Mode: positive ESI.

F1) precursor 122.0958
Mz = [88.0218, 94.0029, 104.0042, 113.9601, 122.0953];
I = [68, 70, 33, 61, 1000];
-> Ion formula probably C8H12N+. Retention time: 0.7 min.

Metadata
Organism or sample type: Homo sapiens
Acquired on: maXis
Study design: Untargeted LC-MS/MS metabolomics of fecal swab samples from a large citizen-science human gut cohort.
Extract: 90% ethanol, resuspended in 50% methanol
Material: feces
Clinical group: unhealthy (not otherwise specified)
Study: AmericanGut3K dataset
MassIVE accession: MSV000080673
